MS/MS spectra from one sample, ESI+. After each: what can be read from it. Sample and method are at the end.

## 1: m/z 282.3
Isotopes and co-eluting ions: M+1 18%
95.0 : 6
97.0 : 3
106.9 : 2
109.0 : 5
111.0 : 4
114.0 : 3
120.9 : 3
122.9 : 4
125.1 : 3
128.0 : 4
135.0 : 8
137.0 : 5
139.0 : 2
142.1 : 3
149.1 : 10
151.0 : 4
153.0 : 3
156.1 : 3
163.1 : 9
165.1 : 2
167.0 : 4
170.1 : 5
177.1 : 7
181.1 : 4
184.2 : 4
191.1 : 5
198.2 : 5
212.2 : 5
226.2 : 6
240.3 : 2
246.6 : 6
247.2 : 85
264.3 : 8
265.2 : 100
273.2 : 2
Best ion formula, uncertain: C18H36NO+. The call may need more than this one scan. Retention 5466 s. Collision energy 35.

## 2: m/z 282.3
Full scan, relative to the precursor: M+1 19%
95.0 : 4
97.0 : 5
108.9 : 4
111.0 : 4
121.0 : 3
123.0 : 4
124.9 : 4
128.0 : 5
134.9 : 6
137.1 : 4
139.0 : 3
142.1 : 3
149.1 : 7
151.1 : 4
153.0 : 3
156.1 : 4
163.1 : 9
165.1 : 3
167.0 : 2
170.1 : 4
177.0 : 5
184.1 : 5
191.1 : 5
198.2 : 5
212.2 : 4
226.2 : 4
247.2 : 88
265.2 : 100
Best ion formula, uncertain: C18H36NO+. The call may need more than this one scan. Retention 5471 s. Collision energy 35.

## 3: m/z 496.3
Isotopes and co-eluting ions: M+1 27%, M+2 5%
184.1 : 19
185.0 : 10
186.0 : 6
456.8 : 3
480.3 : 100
Best ion formula, uncertain: C24H51NO7P+. The call may need more than this one scan. Estimated probability 0.84. Retention 5472 s. Collision energy 35.

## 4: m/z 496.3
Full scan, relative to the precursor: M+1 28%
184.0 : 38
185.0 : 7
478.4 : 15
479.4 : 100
Best ion formula, uncertain: C24H51NO7P+. The call may need more than this one scan. Retention 5485 s. Collision energy 35.

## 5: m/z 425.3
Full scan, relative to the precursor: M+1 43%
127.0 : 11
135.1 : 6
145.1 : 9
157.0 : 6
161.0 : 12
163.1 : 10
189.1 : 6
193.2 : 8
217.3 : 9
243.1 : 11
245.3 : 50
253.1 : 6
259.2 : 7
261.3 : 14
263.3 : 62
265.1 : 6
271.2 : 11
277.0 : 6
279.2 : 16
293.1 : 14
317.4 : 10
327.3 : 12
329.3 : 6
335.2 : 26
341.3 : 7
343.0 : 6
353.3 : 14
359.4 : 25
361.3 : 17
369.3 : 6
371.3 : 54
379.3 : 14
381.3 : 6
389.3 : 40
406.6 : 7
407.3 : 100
Best ion formula, uncertain: C24H41O6+. The call may need more than this one scan. Retention 5486 s. Collision energy 35.

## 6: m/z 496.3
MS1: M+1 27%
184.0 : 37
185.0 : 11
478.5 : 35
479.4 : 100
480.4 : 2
Best ion formula, uncertain: C24H51NO7P+. The call may need more than this one scan. Retention 5488 s. Collision energy 35.

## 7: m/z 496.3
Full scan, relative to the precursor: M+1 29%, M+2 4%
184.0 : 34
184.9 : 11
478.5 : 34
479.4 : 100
Best ion formula, uncertain: C24H51NO7P+. The call may need more than this one scan. Retention 5493 s. Collision energy 35.

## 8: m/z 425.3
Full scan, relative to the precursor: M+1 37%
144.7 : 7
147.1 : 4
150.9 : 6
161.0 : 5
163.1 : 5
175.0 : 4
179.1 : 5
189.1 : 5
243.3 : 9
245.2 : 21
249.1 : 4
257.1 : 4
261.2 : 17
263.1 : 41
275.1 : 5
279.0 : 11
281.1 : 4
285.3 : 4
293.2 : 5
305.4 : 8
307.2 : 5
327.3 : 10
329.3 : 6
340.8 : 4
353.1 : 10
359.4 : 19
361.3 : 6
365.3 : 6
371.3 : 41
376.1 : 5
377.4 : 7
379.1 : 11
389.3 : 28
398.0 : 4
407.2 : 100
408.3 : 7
Best ion formula, uncertain: C24H41O6+. The call may need more than this one scan. Retention 5494 s. Collision energy 35.

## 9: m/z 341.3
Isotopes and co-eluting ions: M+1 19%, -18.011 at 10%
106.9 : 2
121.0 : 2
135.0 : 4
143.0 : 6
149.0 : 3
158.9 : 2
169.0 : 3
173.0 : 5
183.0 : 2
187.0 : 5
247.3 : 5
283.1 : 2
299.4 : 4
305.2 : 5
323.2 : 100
Best ion formula, uncertain: C23H33O2+. The call may need more than this one scan. Retention 5497 s. Collision energy 35.

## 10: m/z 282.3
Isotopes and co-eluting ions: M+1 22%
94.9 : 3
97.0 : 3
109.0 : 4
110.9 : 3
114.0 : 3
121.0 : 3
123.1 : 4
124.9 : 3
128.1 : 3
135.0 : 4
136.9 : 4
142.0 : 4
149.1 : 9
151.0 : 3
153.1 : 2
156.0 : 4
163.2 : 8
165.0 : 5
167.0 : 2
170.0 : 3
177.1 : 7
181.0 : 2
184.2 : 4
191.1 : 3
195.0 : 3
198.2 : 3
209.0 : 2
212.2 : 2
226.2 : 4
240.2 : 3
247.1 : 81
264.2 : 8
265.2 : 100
Best ion formula, uncertain: C18H36NO+. The call may need more than this one scan. Retention 5498 s. Collision energy 35.

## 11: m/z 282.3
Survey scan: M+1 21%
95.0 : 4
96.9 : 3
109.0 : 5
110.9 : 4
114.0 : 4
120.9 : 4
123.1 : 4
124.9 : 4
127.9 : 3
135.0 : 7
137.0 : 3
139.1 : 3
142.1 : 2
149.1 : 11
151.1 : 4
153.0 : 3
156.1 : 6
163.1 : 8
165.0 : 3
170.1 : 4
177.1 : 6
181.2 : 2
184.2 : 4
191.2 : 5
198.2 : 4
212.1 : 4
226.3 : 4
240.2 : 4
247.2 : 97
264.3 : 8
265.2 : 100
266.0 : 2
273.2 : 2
Best ion formula, uncertain: C18H36NO+. The call may need more than this one scan. Retention 5510 s. Collision energy 35.

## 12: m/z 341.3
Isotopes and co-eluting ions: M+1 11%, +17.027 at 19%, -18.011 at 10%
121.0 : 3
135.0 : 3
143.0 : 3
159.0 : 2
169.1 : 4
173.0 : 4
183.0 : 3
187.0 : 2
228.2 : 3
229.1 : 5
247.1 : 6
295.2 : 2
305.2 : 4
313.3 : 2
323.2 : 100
Best ion formula, uncertain: C23H33O2+. The call may need more than this one scan. Estimated probability 0.74. Retention 5517 s. Collision energy 35.

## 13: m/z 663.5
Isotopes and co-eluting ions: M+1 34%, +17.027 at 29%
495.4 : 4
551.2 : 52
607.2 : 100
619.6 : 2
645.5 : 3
Best ion formula, uncertain: C42H64O4P+. The call may need more than this one scan. Retention 5518 s. Collision energy 35.

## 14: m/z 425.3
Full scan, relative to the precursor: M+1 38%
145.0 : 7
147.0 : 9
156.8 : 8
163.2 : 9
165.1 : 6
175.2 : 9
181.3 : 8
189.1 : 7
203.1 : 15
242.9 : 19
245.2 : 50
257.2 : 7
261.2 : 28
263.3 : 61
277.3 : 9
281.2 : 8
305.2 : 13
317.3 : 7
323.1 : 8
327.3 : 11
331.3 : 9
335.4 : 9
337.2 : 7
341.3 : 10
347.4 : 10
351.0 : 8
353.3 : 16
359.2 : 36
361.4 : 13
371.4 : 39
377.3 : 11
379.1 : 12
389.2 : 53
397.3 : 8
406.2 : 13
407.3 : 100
Best ion formula, uncertain: C24H41O6+. The call may need more than this one scan. Retention 5525 s. Collision energy 35.

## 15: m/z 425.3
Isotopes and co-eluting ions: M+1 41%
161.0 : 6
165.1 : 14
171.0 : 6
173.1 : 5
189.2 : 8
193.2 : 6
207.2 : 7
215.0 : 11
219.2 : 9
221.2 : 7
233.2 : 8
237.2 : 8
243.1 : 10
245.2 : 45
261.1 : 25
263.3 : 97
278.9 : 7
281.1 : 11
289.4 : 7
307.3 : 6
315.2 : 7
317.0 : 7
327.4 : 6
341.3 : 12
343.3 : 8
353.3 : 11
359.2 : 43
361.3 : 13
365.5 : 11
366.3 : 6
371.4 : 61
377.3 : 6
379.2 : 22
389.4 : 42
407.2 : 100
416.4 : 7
Best ion formula, uncertain: C24H41O6+. The call may need more than this one scan. Retention 5528 s. Collision energy 35.

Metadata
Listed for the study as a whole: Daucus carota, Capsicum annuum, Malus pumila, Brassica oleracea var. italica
Acquired on: LTQ-FT (Thermo Fisher Scientific)
This injection: isolate: KDRI2022_SE62_KP009; organism: Capsicum annuum; tissue: fruit
Title: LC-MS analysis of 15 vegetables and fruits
